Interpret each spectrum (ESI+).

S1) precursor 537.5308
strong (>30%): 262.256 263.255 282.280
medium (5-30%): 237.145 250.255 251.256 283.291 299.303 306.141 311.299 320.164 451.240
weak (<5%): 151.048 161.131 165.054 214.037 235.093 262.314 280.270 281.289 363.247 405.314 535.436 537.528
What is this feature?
Ion formula probably C34H69N2O2+. This scan alone may not settle the call. Observed at 683 s.
Ranked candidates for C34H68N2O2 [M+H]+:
- N-[2-(hexadecanoylamino)ethyl]hexadecanamide, CCCCCCCCCCCCCCCC(=O)NCCNC(=O)CCCCCCCCCCCCCCC (0.35)
- not listed (0.65)

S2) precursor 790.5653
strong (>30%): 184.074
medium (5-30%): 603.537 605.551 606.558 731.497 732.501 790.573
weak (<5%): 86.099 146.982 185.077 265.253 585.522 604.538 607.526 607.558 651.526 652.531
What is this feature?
Ion formula probably C44H82NNaO7P+. This scan alone may not settle the call. Observed at 610 s.

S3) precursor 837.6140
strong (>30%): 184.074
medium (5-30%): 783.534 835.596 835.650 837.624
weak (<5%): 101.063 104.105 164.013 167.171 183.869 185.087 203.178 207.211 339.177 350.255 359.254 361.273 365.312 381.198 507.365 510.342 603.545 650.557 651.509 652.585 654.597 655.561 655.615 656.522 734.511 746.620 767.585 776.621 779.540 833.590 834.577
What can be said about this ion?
Ion formula probably C47H86N2O8P+. Observed at 644 s.

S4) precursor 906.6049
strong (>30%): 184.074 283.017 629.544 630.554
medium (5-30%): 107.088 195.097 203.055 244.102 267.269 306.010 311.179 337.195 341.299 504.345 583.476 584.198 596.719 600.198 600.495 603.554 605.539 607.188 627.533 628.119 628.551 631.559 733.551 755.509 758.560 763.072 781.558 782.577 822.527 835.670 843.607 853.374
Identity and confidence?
Fragment formulas: 283.017 C15H8O4P+, 267.269 C18H35O+. Ion formula probably C47H89NO13P+. Observed at 798 s.

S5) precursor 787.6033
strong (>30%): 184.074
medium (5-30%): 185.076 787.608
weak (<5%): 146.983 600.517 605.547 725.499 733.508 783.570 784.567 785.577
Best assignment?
Ion formula C44H85NO8P+; adduct and structure open. What was isolated is the M+1 isotope of that ion. Observed at 685 s.

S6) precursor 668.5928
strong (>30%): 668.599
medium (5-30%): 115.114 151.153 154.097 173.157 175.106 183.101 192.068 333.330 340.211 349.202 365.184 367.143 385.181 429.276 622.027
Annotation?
Ion formula C42H79NNaO3+; adduct and structure open. This ion alone may not settle the call. Observed at 652 s.

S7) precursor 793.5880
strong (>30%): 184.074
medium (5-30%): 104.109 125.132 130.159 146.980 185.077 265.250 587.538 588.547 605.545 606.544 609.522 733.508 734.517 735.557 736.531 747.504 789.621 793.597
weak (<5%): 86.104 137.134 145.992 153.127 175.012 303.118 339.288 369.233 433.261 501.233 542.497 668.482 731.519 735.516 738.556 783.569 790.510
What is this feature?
A weak lead: SM 40:6;O3, C45H81N2O7P, [M+H]+. This scan alone may not settle the call. Observed at 786 s.

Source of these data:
Sample origin: Homo sapiens
Mass spectrometer: maXis
Study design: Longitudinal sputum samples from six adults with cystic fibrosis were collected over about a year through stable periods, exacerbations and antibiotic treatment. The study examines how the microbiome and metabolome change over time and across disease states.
Material: sputum
Extract: ethyl acetate and methanol
Clinical group: cystic fibrosis
Method: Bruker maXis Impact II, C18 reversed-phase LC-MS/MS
Study: Longitudinal CF Sputum Samples
Tags: Cystic Fibrosis
Repository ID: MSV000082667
